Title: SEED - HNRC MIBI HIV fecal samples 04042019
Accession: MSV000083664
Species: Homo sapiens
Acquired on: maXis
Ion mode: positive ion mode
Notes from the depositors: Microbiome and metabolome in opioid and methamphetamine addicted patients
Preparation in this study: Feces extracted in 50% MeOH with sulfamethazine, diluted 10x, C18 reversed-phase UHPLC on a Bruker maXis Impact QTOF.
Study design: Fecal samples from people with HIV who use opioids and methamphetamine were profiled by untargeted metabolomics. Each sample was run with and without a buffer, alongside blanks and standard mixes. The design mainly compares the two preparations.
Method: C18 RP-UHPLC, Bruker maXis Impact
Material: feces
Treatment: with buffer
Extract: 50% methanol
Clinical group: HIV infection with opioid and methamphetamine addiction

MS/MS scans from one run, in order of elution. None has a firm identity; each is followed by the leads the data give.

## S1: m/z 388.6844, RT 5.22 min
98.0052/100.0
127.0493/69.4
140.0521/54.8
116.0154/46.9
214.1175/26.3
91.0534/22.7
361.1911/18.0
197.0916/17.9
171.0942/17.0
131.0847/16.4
Small ions: 131.0847 C10H11+, 127.0493 C5H7N2O2+, 91.0534 C7H7+.

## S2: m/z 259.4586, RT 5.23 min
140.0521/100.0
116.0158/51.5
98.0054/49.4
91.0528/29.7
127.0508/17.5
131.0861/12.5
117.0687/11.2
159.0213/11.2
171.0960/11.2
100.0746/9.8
Unknown.

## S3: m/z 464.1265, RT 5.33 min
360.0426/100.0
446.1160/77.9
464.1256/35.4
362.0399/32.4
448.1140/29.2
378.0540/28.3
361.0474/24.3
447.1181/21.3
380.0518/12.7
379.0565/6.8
The ion is C23H24ClFNO6+.

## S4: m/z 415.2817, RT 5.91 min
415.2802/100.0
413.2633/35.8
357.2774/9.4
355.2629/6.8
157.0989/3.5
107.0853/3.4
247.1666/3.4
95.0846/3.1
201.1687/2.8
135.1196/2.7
The ion is C24H40NaO4+.

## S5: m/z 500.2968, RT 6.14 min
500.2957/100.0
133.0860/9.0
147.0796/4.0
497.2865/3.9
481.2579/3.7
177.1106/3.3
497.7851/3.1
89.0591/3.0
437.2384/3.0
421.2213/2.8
Small ions: 89.0591 C4H9O2+.

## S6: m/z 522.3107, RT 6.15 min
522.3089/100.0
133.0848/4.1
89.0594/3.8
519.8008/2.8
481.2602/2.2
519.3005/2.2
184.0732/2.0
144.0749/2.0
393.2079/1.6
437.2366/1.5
Small ions: 133.0848 C6H13O3+, 89.0594 C4H9O2+.

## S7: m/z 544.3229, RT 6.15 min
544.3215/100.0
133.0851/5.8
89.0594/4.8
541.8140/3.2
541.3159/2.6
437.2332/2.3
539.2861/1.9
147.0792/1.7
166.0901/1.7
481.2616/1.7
Small ions: 133.0851 C6H13O3+, 89.0594 C4H9O2+.

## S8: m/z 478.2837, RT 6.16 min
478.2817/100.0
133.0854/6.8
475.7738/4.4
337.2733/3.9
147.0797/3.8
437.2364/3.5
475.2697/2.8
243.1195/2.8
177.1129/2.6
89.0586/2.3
Small ions: 133.0854 C6H13O3+, 89.0586 C4H9O2+.

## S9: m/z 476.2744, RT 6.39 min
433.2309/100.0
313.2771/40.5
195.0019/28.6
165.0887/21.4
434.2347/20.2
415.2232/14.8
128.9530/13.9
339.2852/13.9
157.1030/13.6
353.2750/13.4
A weak lead: LPE 16:0, C21H44NO7P, [M+Na]+. This scan alone may not settle the call.
Peaks: 195.0019 = C3H9NaO6P+ | 339.2852 = C19H40NaO3+ | 433.2309 = C19H39NaO7P+

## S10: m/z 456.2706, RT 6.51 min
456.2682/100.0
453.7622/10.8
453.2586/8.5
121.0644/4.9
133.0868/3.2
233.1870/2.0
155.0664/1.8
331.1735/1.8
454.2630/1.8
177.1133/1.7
Small ions: 121.0644 C8H9O+.

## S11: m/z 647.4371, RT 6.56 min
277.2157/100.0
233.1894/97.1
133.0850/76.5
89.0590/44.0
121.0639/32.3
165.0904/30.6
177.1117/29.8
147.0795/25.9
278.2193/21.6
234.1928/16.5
Likely formula C34H62O11 ([M+H]+, ion C34H63O11+).
Peaks: 89.0590 = C4H9O2+ | 121.0639 = C8H9O+ | 133.0850 = C6H13O3+ | 147.0795 = C10H11O+ | 165.0904 = C10H13O2+ | 177.1117 = C8H17O4+ | 233.1894 = C16H25O+
Candidates for C34H62O11 [M+H]+, with the chance of each: Oxtoxynol-10, CC(C)(C)CC(C)(C)c1ccc(OCCOCCOCCOCCOCCOCCOCCOCCOCCOCCO)cc1: 45% | CCCCCCCCc1ccc(OCCOCCOCCOCCOCCOCCOCCOCCOCCOCCO)cc1: 10% | CC(C)(C)CC(C)(C)c1ccccc1OCCOCCOCCOCCOCCOCCOCCOCCOCCOCCO: 4% | none of these: 41%

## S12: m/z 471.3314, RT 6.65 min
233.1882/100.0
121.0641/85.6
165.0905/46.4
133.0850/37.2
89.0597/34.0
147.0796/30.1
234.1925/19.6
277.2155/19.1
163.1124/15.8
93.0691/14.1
[M+H]+ of C26H46O7; best candidate, uncertain: CC(C)(C)CC(C)(C)c1ccc(OCCOCCOCCOCCOCCOCCO)cc1. Class: Benzene and substituted derivatives.
Peaks: 93.0691 = C7H9+ | 121.0641 = C8H9O+ | 147.0796 = C10H11O+ | 165.0905 = C10H13O2+ | 233.1882 = C16H25O+ | 277.2155 = C18H29O2+
Candidates for C26H46O7 [M+H]+, with the chance of each: CC(C)(C)CC(C)(C)c1ccc(OCCOCCOCCOCCOCCOCCO)cc1: 63% | none of these: 37%

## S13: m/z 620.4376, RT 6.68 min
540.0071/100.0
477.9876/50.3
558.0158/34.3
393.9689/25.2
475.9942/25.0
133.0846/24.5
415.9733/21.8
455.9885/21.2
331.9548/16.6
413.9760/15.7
The ion is C32H62NO10+. This scan alone may not settle the call. Some main peaks are unassigned, so the spectrum may be mixed.

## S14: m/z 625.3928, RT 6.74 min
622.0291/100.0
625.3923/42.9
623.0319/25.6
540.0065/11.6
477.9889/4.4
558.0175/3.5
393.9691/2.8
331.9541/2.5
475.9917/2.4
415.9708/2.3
The ion is C32H58NaO10+. Another ion of the same compound would help confirm this. Some main peaks are unassigned, so the spectrum may be mixed.

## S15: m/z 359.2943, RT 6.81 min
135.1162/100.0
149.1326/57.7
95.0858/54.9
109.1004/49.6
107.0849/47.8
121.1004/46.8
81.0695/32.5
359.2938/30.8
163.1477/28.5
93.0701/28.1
[M+H-H2O]+ of C24H40O3; best candidate, uncertain: Lithocholic acid, CC(CCC(=O)O)C1CCC2C3CCC4CC(O)CCC4(C)C3CCC12C. Class: Steroids and steroid derivatives.
Peaks: 81.0695 = C6H9+ | 93.0701 = C7H9+ | 95.0858 = C7H11+ | 107.0849 = C8H11+ | 109.1004 = C8H13+ | 121.1004 = C9H13+ | 135.1162 = C10H15+ | 163.1477 = C12H19+ | 359.2938 = precursor
Candidates for C24H40O3 [M+H-H2O]+, with the chance of each: Lithocholic acid, CC(CCC(=O)O)C1CCC2C3CCC4CC(O)CCC4(C)C3CCC12C: 60% | CC(CCC(=O)O)C1CCC2C3CCC4CCCC(O)C4(C)C3CCC12C: 4% | 7alpha-Hydroxy-5beta-cholan-24-oic Acid, CC(CCC(=O)O)C1CCC2C3C(O)CC4CCCCC4(C)C3CCC12C: 3% | none of these: 33%

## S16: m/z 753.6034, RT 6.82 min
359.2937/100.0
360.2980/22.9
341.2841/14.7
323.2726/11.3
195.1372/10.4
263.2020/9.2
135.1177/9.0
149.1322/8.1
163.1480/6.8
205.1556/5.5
Best ion formula, uncertain: C48H81O6+. This scan alone may not settle the call.

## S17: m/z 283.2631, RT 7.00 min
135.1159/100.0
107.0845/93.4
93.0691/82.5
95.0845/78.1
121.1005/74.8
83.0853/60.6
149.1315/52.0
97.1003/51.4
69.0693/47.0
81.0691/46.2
Likely formula C18H34O2 ([M+H]+, ion C18H35O2+). Class: Fatty Acyls.
Peaks: 69.0693 = C5H9+ | 81.0691 = C6H9+ | 83.0853 = C6H11+ | 93.0691 = C7H9+ | 95.0845 = C7H11+ | 97.1003 = C7H13+ | 107.0845 = C8H11+ | 121.1005 = C9H13+ | 135.1159 = C10H15+ | 149.1315 = C11H17+

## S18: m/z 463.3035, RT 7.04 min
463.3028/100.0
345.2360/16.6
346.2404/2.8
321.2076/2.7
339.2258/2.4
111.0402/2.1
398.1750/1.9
Best ion formula, uncertain: C25H44NaO6+. This scan alone may not settle the call.

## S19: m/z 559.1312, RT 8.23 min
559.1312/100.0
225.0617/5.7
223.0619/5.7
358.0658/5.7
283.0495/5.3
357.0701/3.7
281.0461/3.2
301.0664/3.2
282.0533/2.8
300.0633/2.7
Reads as siloxane background ion. This scan alone may not settle the call.

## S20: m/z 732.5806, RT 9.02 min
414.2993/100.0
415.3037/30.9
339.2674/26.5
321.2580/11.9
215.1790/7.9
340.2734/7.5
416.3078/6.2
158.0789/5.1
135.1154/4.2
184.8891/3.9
Likely formula C44H77NO7 ([M+H]+, ion C44H78NO7+).
Peaks: 135.1154 = C10H15+ | 215.1790 = C16H23+ | 339.2674 = C24H35O+ | 414.2993 = C26H40NO3+
Candidates for C44H77NO7 [M+H]+, with the chance of each: CCCCCCC(O)CCCCCCCCCCC(=O)OC1CCC2(C)C(CCC3C2CC(O)C2(C)C(C(C)CCC(=O)NCC(=O)O)CCC32)C1 (in silico): 17% | CCCCCCCCCCCCCCCC(O)CC(=O)OC1CCC2(C)C(CCC3C2CC(O)C2(C)C(C(C)CCC(=O)NCC(=O)O)CCC32)C1 (in silico): 4% | none of these: 79%

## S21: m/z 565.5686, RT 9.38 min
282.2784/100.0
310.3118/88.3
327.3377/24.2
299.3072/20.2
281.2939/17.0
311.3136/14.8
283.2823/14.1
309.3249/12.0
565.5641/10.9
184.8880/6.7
Best ion formula, uncertain: C36H73N2O2+. This spectrum alone may not be enough to confirm it.

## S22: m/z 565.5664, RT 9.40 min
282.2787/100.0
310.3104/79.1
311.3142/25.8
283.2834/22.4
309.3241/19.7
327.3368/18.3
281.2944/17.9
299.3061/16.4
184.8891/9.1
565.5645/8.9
Best ion formula, uncertain: C36H73N2O2+. This spectrum alone may not be enough to confirm it.

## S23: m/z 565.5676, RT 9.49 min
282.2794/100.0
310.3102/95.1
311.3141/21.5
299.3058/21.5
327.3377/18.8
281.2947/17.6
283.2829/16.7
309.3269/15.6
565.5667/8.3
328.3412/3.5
Best ion formula, uncertain: C36H73N2O2+. This spectrum alone may not be enough to confirm it.

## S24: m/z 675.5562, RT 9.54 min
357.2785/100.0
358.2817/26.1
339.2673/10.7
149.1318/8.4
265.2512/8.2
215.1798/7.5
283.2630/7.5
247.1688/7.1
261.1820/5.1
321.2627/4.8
Best ion formula, uncertain: C42H75O6+. This scan alone may not settle the call.

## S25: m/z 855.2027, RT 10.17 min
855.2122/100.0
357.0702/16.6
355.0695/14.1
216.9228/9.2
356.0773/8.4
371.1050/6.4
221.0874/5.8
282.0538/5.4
Reads as siloxane background ion. This scan alone may not settle the call.

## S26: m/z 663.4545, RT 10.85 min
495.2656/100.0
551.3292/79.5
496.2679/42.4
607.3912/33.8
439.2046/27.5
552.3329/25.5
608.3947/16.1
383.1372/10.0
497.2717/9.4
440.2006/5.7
The ion is C42H64O4P+. This scan alone may not settle the call.

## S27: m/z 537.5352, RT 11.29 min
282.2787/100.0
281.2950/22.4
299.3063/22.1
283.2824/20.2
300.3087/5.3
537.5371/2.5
The ion is C34H69N2O2+. This scan alone may not settle the call.

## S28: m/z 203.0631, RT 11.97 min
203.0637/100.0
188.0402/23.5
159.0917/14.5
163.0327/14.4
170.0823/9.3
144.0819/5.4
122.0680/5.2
Best ion formula, uncertain: C11H11N2S+. This scan alone may not settle the call.

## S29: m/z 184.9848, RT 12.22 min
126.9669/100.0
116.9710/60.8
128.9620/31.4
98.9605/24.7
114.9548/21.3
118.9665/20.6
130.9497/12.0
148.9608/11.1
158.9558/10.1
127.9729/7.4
Reads as inorganic or metal-containing ion.

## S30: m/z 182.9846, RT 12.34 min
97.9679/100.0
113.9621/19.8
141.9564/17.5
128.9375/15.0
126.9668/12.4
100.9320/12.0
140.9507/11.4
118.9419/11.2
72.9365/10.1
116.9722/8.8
Reads as inorganic or metal-containing ion.

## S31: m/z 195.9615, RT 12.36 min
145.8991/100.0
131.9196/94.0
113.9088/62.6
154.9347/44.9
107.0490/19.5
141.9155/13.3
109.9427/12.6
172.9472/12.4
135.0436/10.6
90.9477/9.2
Reads as inorganic or metal-containing ion.

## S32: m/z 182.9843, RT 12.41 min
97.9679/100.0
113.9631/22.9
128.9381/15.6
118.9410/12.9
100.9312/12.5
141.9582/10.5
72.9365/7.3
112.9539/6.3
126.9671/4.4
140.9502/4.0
Reads as inorganic or metal-containing ion.
